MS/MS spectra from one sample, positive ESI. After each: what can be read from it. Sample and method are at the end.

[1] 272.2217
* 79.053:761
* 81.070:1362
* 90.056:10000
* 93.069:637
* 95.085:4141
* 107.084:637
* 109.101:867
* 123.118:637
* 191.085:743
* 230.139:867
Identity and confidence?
Best ion formula, uncertain: C15H30NO3+. The call may need more than this one scan. Eluted at 5.7 min.
Peak formulas, by exact mass: 81.070: C6H9+; 93.069: C7H9+; 95.085: C7H11+; 109.101: C8H13+; 123.118: C9H15+

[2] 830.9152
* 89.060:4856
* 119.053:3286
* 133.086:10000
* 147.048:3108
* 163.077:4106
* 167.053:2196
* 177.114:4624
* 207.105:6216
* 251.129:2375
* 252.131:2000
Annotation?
Small ions: 89.060 C4H9O2+. Often a marker: 89.060 (polyethylene glycol unit); isomers are possible. Eluted at 8.5 min.

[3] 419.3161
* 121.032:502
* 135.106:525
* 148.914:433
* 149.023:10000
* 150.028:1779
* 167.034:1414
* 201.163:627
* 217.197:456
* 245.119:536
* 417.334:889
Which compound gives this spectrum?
C26H43O4+; most likely C26H42O4 as [M+H]+. No structure assigned. Class: Benzene and substituted derivatives. Eluted at 8.7 min.
Peak formulas, by exact mass: 149.023: C8H5O3+; 167.034: C8H7O4+; 201.163: C15H21+

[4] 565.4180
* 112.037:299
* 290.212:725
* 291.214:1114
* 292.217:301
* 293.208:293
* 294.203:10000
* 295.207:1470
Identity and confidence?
Best ion formula, uncertain: C30H58N2NaO6+. Eluted at 5.8 min.
Peak formulas, by exact mass: 290.212: C18H28NO2+; 294.203: C15H29NNaO3+

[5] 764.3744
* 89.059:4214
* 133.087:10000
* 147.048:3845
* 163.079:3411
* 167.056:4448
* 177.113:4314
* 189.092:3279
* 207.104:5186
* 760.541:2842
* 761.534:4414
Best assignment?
Small ions: 89.059 C4H9O2+. Often a marker: 89.059 (polyethylene glycol unit); isomers are possible. Eluted at 8.6 min.

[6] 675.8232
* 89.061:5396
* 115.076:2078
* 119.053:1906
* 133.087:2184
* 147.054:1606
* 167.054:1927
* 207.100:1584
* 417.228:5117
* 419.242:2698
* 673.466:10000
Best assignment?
Small ions: 115.076 C6H11O2+, 89.061 C4H9O2+. Often a marker: 89.061 (polyethylene glycol unit); isomers are possible. Eluted at 8.7 min.

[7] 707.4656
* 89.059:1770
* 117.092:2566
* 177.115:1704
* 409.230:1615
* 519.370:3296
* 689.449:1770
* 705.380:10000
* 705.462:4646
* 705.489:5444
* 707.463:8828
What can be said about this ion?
Small ions: 117.092 C6H13O2+, 89.059 C4H9O2+. Often a marker: 89.059 (polyethylene glycol unit); isomers are possible. Eluted at 7.1 min.

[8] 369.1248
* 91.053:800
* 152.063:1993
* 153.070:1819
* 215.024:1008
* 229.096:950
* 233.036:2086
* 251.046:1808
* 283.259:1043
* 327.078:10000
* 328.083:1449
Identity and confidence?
C21H22O4P+; most likely C21H21O4P as [M+H]+. No structure assigned. Class: Organic phosphoric acids and derivatives. This scan alone may not settle the call. Eluted at 6.5 min.
Ranked candidates for C21H21O4P [M+H]+: 2-Isopropylphenyl diphenyl phosphate, CC(C)c1ccccc1OP(=O)(Oc1ccccc1)Oc1ccccc1 (0.30); diphenyl (4-propan-2-ylphenyl) phosphate, CC(C)c1ccc(OP(=O)(Oc2ccccc2)Oc2ccccc2)cc1 (0.17); diphenyl (3-propan-2-ylphenyl) phosphate, CC(C)c1cccc(OP(=O)(Oc2ccccc2)Oc2ccccc2)c1 (0.03); something else (0.50)
Peak formulas, by exact mass: 91.053: C7H7+; 152.063: C12H8+•; 153.070: C12H9+; 233.036: C12H10O3P+; 251.046: C12H12O4P+; 327.078: C18H16O4P+

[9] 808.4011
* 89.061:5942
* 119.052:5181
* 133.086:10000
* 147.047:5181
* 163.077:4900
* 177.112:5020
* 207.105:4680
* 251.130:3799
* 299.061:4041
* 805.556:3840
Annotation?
Small ions: 89.061 C4H9O2+. Often a marker: 89.061 (polyethylene glycol unit); isomers are possible. Eluted at 8.5 min.

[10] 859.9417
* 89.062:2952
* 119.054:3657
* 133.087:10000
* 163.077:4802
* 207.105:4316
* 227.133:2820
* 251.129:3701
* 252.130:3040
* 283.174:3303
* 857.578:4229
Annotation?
Not annotated. Eluted at 8.0 min.

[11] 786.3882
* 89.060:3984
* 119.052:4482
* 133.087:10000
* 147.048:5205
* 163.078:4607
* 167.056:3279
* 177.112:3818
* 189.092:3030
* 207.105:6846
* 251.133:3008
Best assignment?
Small ions: 89.060 C4H9O2+. Often a marker: 89.060 (polyethylene glycol unit); isomers are possible. Eluted at 8.6 min.

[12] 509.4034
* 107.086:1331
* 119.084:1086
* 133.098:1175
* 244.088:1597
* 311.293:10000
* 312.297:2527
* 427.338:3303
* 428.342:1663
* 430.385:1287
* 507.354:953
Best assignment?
Small ions: 107.086 C8H11+. Eluted at 6.8 min.

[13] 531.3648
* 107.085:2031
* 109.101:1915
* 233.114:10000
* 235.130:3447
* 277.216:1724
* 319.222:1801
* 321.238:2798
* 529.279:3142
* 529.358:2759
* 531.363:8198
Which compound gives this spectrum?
Best ion formula, uncertain: C30H52NaO6+. Eluted at 7.1 min.

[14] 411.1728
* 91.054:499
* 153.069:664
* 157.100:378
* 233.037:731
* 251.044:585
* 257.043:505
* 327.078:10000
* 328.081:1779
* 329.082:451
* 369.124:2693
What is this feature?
Tentatively Bis(2-isopropylphenyl) phenyl phosphate, CC(C)c1ccccc1OP(=O)(Oc1ccccc1)Oc1ccccc1C(C)C or a related isomer (C24H27O4P, [M+H]+). This scan alone may not settle the call. Eluted at 7.2 min.
Ranked candidates for C24H27O4P [M+H]+: Bis(2-isopropylphenyl) phenyl phosphate, CC(C)c1ccccc1OP(=O)(Oc1ccccc1)Oc1ccccc1C(C)C (0.19); CC(C)c1ccc(OP(=O)(Oc2ccccc2)Oc2ccccc2C(C)C)cc1 (0.07); CC(C)c1cccc(OP(=O)(Oc2ccccc2)Oc2ccccc2C(C)C)c1 (0.05); [3,4-di(propan-2-yl)phenyl] diphenyl phosphate, CC(C)c1ccc(OP(=O)(Oc2ccccc2)Oc2ccccc2)cc1C(C)C (0.03); phenyl bis(4-propan-2-ylphenyl) phosphate, CC(C)c1ccc(OP(=O)(Oc2ccccc2)Oc2ccc(C(C)C)cc2)cc1 (0.03); something else (0.63)
Peak formulas, by exact mass: 91.054: C7H7+; 233.037: C12H10O3P+; 327.078: C18H16O4P+; 369.124: C21H22O4P+

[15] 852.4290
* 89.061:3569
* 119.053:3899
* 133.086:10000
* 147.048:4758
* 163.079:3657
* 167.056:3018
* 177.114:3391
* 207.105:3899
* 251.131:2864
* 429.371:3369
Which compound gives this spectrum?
Unknown. Eluted at 8.5 min.

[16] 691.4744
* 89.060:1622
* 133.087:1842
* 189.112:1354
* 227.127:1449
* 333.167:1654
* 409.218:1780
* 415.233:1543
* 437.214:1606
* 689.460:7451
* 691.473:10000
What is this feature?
Small ions: 89.060 C4H9O2+. Often a marker: 89.060 (polyethylene glycol unit); isomers are possible. Eluted at 8.3 min.

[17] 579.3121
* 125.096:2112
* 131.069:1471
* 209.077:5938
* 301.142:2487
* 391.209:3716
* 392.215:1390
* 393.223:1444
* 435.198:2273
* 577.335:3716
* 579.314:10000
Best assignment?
Small ions: 125.096 C8H13O+. Eluted at 6.2 min.

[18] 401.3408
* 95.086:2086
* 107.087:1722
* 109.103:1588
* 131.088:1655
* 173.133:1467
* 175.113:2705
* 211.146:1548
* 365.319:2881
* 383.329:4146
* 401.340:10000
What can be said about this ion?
C27H45O2+; most likely C27H44O2 as [M+H]+. No structure assigned. Class: Steroids and steroid derivatives. Eluted at 8.1 min.
Ranked candidates for C27H44O2 [M+H]+: 7-Oxocholesterol, CC(C)CCCC(C)C1CCC2C3C(=O)C=C4CC(O)CCC4(C)C3CCC12C (0.39); 7-Dehydrocholesterol 5,6-oxide, CC(C)CCCC(C)C1CCC2C3=CC4OC45CC(O)CCC5(C)C3CCC21C (0.12); Cholesta-5,7-diene-1,3-diol, CC(C)CCCC(C)C1CCC2C3=CC=C4CC(O)CC(O)C4(C)C3CCC21C (0.09); 5alpha-Cholestane-3,6-dione, CC(C)CCCC(C)C1CCC2C3CC(=O)C4CC(=O)CCC4(C)C3CCC12C (0.06); alfacalcidol, C=C1C(=CC=C2CCCC3(C)C2CCC3C(C)CCCC(C)C)CC(O)CC1O (0.06); something else (0.28)
Peak formulas, by exact mass: 95.086: C7H11+; 173.133: C13H17+; 175.113: C12H15O+; 365.319: C27H41+; 383.329: C27H43O+; 401.340: precursor

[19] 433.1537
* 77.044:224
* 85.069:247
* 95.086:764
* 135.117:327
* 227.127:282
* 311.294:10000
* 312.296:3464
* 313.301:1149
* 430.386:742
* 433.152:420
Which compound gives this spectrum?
Best ion formula, uncertain: C24H27NaO4P+. This ion alone may not settle the call. Some main peaks are unassigned, so the spectrum may be mixed. Eluted at 7.2 min.

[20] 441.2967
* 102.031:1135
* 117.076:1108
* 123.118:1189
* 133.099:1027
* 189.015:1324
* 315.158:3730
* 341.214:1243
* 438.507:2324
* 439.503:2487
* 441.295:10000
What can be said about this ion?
C26H42NaO4+; most likely C26H42O4 as [M+Na]+. No structure assigned. Eluted at 8.5 min.

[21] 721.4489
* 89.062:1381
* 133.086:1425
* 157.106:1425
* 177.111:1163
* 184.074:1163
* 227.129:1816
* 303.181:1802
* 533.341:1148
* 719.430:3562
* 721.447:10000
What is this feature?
Not annotated. Eluted at 6.9 min.

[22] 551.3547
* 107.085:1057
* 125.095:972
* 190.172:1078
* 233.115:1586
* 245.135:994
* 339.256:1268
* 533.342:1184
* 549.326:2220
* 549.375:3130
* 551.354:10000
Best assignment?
Best ion formula, uncertain: C29H52NaO8+. This ion alone may not settle the call. Eluted at 6.4 min.

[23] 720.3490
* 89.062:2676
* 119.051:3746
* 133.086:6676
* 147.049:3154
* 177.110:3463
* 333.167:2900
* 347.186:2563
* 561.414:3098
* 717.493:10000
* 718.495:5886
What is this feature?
Not annotated. Eluted at 8.6 min.

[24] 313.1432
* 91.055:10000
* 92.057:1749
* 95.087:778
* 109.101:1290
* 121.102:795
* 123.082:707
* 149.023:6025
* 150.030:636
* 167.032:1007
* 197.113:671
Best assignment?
Ion formula C19H21O4+; adduct and structure open. This scan alone may not settle the call. Eluted at 6.2 min.

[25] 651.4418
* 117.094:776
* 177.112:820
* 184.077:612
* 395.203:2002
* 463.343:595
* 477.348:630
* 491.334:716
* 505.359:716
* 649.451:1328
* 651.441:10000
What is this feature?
Unassigned. Eluted at 8.1 min.

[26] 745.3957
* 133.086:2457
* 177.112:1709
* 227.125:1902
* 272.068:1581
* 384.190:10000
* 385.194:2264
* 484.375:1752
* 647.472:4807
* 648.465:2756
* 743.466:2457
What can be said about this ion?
Best ion formula, uncertain: C48H54N2NaO4+. This scan alone may not settle the call. Eluted at 7.2 min.

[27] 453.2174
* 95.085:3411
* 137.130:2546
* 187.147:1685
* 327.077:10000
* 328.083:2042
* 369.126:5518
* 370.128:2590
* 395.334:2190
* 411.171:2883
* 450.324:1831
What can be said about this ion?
Tentatively Tris(4-isopropylphenyl) phosphate, CC(C)c1ccc(OP(=O)(Oc2ccc(C(C)C)cc2)Oc2ccc(C(C)C)cc2)cc1 or a related isomer (C27H33O4P, [M+H]+). Eluted at 7.8 min.
Ranked candidates for C27H33O4P [M+H]+: Tris(4-isopropylphenyl) phosphate, CC(C)c1ccc(OP(=O)(Oc2ccc(C(C)C)cc2)Oc2ccc(C(C)C)cc2)cc1 (0.44); Tris(2-isopropylphenyl) phosphate, CC(C)c1ccccc1OP(=O)(Oc1ccccc1C(C)C)Oc1ccccc1C(C)C (0.08); tris(3-propan-2-ylphenyl) phosphate, CC(C)c1cccc(OP(=O)(Oc2cccc(C(C)C)c2)Oc2cccc(C(C)C)c2)c1 (0.08); CC(C)c1ccc(OP(=O)(Oc2ccccc2)Oc2c(C(C)C)cccc2C(C)C)cc1 (0.06); CC(C)c1ccc(OP(=O)(Oc2ccccc2)Oc2cc(C(C)C)cc(C(C)C)c2)cc1 (0.05); something else (0.29)
Peak formulas, by exact mass: 95.085: C7H11+; 327.077: C18H16O4P+; 369.126: C21H22O4P+; 411.171: C24H28O4P+

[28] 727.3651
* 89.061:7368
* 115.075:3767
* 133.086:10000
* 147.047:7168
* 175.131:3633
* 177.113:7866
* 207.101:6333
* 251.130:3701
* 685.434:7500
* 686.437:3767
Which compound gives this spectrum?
Small ions: 89.061 C4H9O2+. Often a marker: 89.061 (polyethylene glycol unit); isomers are possible. Eluted at 8.1 min.

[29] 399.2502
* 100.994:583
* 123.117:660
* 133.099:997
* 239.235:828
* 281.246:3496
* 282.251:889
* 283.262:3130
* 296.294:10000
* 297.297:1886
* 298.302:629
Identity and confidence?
Best ion formula, uncertain: C18H40O7P+. This scan alone may not settle the call. Eluted at 6.1 min.

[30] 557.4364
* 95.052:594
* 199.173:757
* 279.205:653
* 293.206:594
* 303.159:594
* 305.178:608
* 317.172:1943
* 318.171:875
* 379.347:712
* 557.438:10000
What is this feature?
Best ion formula, uncertain: C30H62NaO7+. This ion alone may not settle the call. Eluted at 8.4 min.

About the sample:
Organism: Homo sapiens
Acquired on: maXis
Method: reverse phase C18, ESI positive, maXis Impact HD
Side: Right
Clinical group: transplant recipients, chronic illness
Material: hand skin swab
Extract: methanol 100%
Treatment: immunosuppressant therapy after organ transplant
Time: lab visit
Dataset: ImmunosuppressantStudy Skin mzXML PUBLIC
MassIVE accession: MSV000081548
